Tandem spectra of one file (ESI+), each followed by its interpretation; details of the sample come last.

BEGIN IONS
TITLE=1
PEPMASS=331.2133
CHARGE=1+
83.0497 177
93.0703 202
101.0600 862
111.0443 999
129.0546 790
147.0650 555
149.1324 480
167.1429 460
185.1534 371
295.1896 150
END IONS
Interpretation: By mass alone: 167.1429 C11H19O+, 149.1324 C11H17+, 129.0546 C6H9O3+, 111.0443 C6H7O2+, 101.0600 C5H9O2+, 93.0703 C7H9+, 83.0497 C5H7O+. Observed at 275 s.

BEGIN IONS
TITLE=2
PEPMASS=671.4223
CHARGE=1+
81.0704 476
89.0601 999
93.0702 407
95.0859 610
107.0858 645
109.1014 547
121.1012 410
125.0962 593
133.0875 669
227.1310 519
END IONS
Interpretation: By mass alone: 109.1014 C8H13+, 107.0858 C8H11+, 95.0859 C7H11+, 93.0702 C7H9+, 89.0601 C4H9O2+, 81.0704 C6H9+. Observed at 310 s.

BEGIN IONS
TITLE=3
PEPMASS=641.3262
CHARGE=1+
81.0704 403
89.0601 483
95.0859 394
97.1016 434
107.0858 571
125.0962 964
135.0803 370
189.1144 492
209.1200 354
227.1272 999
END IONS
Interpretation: By mass alone: 107.0858 C8H11+, 97.1016 C7H13+, 95.0859 C7H11+, 89.0601 C4H9O2+, 81.0704 C6H9+. Observed at 273 s.

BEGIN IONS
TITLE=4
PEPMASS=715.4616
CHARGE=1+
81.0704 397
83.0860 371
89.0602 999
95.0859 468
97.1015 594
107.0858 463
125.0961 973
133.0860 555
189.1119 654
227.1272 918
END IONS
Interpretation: Ranked ion formulas (unconfirmed): C38H67O12+, score 0.66. The first would be C38H66O12 as [M+H]+. Assuming C38H67O12+: peaks explained: 227.1272 C12H19O4+, 189.1119 C9H17O4+, 133.0860 C6H13O3+, 107.0858 C8H11+, 97.1015 C7H13+, 95.0859 C7H11+, 89.0602 C4H9O2+, 83.0860 C6H11+, 81.0704 C6H9+. Observed at 311 s.

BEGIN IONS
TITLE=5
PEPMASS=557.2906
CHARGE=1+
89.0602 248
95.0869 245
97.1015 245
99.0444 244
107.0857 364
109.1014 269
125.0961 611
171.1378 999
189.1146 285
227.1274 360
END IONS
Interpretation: By mass alone: 109.1014 C8H13+, 107.0857 C8H11+, 99.0444 C5H7O2+, 97.1015 C7H13+, 89.0602 C4H9O2+. Ranked ion formulas (unconfirmed): C23H45N2O13+, score 0.23. Observed at 278 s.

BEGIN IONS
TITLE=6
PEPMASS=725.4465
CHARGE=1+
81.0704 324 C6H9+
89.0602 906 C4H9O2+
95.0859 363 C7H11+
97.1015 511 C7H13+
107.0857 410 C8H11+
109.1014 330 C8H13+
125.0962 780
133.0859 564 C6H13O3+
189.1119 556 C9H17O4+
227.1273 999 C12H19O4+
END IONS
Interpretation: Ion formula probably C34H70KO13+. This ion alone may not settle the call. (p = 0.71). Observed at 311 s.

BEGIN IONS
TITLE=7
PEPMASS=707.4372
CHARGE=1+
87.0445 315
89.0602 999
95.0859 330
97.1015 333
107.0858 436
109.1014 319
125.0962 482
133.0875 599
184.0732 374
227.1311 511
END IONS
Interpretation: By mass alone: 109.1014 C8H13+, 107.0858 C8H11+, 97.1015 C7H13+, 95.0859 C7H11+, 89.0602 C4H9O2+, 87.0445 C4H7O2+. Observed at 311 s.

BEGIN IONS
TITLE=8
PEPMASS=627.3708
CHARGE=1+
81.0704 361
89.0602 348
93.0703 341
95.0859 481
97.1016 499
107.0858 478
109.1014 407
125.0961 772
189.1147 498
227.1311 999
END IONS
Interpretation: By mass alone: 109.1014 C8H13+, 107.0858 C8H11+, 97.1016 C7H13+, 95.0859 C7H11+, 93.0703 C7H9+, 89.0602 C4H9O2+, 81.0704 C6H9+. Observed at 305 s.

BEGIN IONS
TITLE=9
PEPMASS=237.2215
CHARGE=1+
81.0704 741 C6H9+
83.0860 553 C6H11+
95.0859 736 C7H11+
97.1015 459 C7H13+
109.1014 537 C8H13+
121.1012 492
135.1167 513 C10H15+
192.1745 746
219.2104 709 C16H27+ loss of H2O
237.2209 999 C16H29O+ (precursor)
END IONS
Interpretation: The ion is C16H29O+. (p = 1.00). Observed at 312 s.

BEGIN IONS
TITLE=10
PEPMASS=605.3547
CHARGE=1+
83.0860 394 C6H11+
95.0859 369 C7H11+
97.1016 599 C7H13+
107.0857 401 C8H11+
123.0805 357
125.0961 999
189.1119 854 C9H17O4+
227.1272 935 C12H19O4+
245.1375 383 C12H21O5+
415.2318 490 C21H35O8+
END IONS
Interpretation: C30H53O12+; most likely C30H52O12 as [M+H]+. No structure assigned. (p = 0.81). Observed at 270 s.

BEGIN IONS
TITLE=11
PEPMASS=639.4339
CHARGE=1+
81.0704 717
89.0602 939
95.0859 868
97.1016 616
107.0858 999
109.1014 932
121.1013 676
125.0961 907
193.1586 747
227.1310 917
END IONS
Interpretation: By mass alone: 109.1014 C8H13+, 107.0858 C8H11+, 97.1016 C7H13+, 95.0859 C7H11+, 89.0602 C4H9O2+, 81.0704 C6H9+. Ranked ion formulas (unconfirmed): C31H64N2O9P+, score 0.42. Observed at 309 s.

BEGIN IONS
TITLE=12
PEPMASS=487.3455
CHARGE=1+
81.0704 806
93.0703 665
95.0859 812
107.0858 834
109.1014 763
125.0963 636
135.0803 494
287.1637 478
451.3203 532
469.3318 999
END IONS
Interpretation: By mass alone: 109.1014 C8H13+, 107.0858 C8H11+, 95.0859 C7H11+, 93.0703 C7H9+, 81.0704 C6H9+. Observed at 292 s.

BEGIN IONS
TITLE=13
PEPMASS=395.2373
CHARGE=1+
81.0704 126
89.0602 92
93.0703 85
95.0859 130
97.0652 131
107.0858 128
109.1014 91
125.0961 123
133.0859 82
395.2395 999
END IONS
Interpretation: By mass alone: 133.0859 C6H13O3+, 109.1014 C8H13+, 107.0858 C8H11+, 97.0652 C6H9O+, 95.0859 C7H11+, 93.0703 C7H9+, 89.0602 C4H9O2+, 81.0704 C6H9+. Ranked ion formulas (unconfirmed): C17H35N2O8+, score 0.10. Observed at 310 s.

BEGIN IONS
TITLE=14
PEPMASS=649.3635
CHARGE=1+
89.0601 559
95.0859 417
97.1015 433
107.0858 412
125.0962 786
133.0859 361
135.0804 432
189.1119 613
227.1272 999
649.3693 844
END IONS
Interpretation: Ranked ion formulas (unconfirmed): C28H57O16+, score 0.51. The first would be C28H56O16 as [M+H]+. Assuming C28H57O16+: assigned ions: 227.1272 C12H19O4+, 189.1119 C9H17O4+, 133.0859 C6H13O3+, 107.0858 C8H11+, 97.1015 C7H13+, 95.0859 C7H11+, 89.0601 C4H9O2+. Observed at 270 s.

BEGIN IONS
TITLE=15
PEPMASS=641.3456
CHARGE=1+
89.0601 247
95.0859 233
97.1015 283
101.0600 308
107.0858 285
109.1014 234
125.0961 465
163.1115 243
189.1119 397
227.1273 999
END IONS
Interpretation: By mass alone: 109.1014 C8H13+, 107.0858 C8H11+, 101.0600 C5H9O2+, 97.1015 C7H13+, 95.0859 C7H11+, 89.0601 C4H9O2+. Observed at 306 s.

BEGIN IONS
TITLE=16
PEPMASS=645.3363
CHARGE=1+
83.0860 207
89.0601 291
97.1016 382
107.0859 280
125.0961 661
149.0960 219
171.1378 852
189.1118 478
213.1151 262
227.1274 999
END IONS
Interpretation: By mass alone: 149.0960 C10H13O+, 107.0859 C8H11+, 97.1016 C7H13+, 89.0601 C4H9O2+, 83.0860 C6H11+. Ranked ion formulas (unconfirmed): C34H49N2O10+, score 0.13. Observed at 278 s.

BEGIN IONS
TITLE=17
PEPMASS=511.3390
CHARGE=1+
81.0704 64 C6H9+
93.0703 65 C7H9+
95.0859 94 C7H11+
107.0857 84 C8H11+
109.1014 96 C8H13+
123.0805 57
125.0961 101
127.1117 60 C8H15O+
467.2602 90
511.3392 999 C30H48NaO5+ (precursor)
END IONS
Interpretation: Ion formula probably C30H48NaO5+. (p = 0.62). Observed at 304 s.

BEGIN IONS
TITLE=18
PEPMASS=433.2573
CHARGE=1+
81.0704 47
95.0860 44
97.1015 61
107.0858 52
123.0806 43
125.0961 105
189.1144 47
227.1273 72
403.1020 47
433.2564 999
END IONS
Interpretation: By mass alone: 107.0858 C8H11+, 97.1015 C7H13+, 95.0860 C7H11+, 81.0704 C6H9+. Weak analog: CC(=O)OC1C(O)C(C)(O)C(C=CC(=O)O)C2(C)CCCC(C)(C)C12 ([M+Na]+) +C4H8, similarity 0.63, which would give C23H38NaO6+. Observed at 273 s.

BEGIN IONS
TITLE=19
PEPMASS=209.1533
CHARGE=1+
95.0859 61 C7H11+
99.0444 67 C5H7O2+
105.0337 93 C7H5O+
107.0857 58 C8H11+
123.0805 61
133.1011 60 C10H13+ loss of C3H8O2
149.0596 142
151.1117 64 C10H15O+ loss of C3H6O
153.0907 72 C9H13O2+ loss of C4H8
209.1534 999 C13H21O2+ (precursor)
END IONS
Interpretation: C13H21O2+; most likely C13H20O2 as [M+H]+. No structure assigned. (p = 0.84). Observed at 299 s.

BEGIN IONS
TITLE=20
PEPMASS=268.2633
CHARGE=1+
81.0704 129 C6H9+
93.0703 88 C7H9+
95.0859 157 C7H11+
107.0858 113 C8H11+
109.1014 102 C8H13+
113.0599 82
121.1013 104
125.0977 97
251.2004 97
268.2631 999 C17H34NO+ (precursor)
END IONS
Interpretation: The ion is C17H34NO+. A better scan would help confirm this. (p = 0.94). Observed at 293 s.

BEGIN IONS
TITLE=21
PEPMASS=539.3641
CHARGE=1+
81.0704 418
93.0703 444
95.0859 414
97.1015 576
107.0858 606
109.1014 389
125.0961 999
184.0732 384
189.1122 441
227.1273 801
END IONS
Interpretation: By mass alone: 109.1014 C8H13+, 107.0858 C8H11+, 97.1015 C7H13+, 95.0859 C7H11+, 93.0703 C7H9+, 81.0704 C6H9+. Observed at 273 s.

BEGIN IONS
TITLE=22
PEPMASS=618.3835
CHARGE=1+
89.0592 164 C4H9O2+
97.1015 350 C7H13+
107.0858 186 C8H11+
125.0962 546
189.1119 555 C9H17O4+
227.1274 999 C12H19O4+
397.2215 389 C21H33O7+
413.2538 268 C22H37O7+
415.2314 378 C21H35O8+
583.3484 202 C31H51O10+ loss of H2O + NH3
END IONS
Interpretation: Ion formula probably C31H56NO11+. Observed at 306 s.

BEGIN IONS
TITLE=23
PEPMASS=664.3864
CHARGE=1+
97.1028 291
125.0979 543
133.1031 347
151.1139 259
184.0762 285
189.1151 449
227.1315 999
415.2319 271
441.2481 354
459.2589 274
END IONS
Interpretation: The ion is C32H58NO13+. Observed at 284 s.

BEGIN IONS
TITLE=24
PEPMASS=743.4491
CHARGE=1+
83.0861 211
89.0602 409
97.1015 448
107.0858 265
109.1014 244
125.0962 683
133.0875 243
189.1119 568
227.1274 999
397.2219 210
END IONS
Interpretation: By mass alone: 109.1014 C8H13+, 107.0858 C8H11+, 97.1015 C7H13+, 89.0602 C4H9O2+, 83.0861 C6H11+. Observed at 310 s.

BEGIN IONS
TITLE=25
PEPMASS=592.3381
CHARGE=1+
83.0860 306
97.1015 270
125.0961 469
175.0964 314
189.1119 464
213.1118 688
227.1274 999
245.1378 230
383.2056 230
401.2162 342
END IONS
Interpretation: By mass alone: 97.1015 C7H13+, 83.0860 C6H11+. Observed at 273 s.

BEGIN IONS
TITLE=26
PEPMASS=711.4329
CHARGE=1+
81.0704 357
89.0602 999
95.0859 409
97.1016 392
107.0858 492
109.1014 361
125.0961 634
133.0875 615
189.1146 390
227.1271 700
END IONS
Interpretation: By mass alone: 109.1014 C8H13+, 107.0858 C8H11+, 97.1016 C7H13+, 95.0859 C7H11+, 89.0602 C4H9O2+, 81.0704 C6H9+. Observed at 309 s.

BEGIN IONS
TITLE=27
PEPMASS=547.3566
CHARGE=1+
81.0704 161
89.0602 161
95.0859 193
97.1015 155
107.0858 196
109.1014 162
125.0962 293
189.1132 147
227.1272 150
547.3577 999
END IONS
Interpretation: By mass alone: 109.1014 C8H13+, 107.0858 C8H11+, 97.1015 C7H13+, 95.0859 C7H11+, 89.0602 C4H9O2+, 81.0704 C6H9+. Observed at 308 s.

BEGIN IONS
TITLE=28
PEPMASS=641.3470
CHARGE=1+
81.0704 157 C6H9+
93.0704 151 C7H9+
95.0870 150
97.1015 164 C7H13+
107.0858 228 C8H11+
109.1014 164 C8H13+
125.0962 330
189.1145 148
227.1272 372 C12H19O4+
641.3511 999 C31H54NaO12+ (precursor)
END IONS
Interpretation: Ion formula probably C31H54NaO12+. This ion alone may not settle the call. (p = 0.71). Observed at 280 s.

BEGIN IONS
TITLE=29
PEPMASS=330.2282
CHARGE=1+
81.0704 197 C6H9+
84.0449 384 C4H6NO+
93.0703 113 C7H9+
95.0859 199 C7H11+
102.0552 303 C4H8NO2+
109.1014 206 C8H13+
130.0498 999 C5H8NO3+
148.0603 990 C5H10NO4+
173.1172 124 C9H17O3+
277.2157 130
END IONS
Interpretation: [M+H]+ of C17H31NO5; probably glutamate dodecanoic acid, CCCCCCCCCCCC(=O)NC(CCC(=O)O)C(=O)O or a near isomer. Likely class: Carboxylic acids and derivatives. (p = 0.76). Observed at 294 s.
Possible structures for C17H31NO5 [M+H]+ (probability): glutamate dodecanoic acid, CCCCCCCCCCCC(=O)NC(CCC(=O)O)C(=O)O (76%); other (24%)

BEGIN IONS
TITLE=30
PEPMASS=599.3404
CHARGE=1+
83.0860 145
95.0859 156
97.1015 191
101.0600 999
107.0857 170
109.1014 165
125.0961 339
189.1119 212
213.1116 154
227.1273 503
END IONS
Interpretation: Ranked ion formulas (unconfirmed): C31H51O11+, score 0.68. The first would be C31H50O11 as [M+H]+. Assuming C31H51O11+: fragment formulas: 227.1273 C12H19O4+, 213.1116 C11H17O4+, 189.1119 C9H17O4+, 109.1014 C8H13+, 107.0857 C8H11+, 101.0600 C5H9O2+, 97.1015 C7H13+, 95.0859 C7H11+, 83.0860 C6H11+. Observed at 296 s.

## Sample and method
Source given for the study: environmental samples
MS platform: Q Exactive
Study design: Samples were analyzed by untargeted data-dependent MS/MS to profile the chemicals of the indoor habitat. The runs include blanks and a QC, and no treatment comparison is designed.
Setting: roommates apartment
Extract: 50% ethanol swab
Material: surface swab
Title: MS Human Habitat Group 4
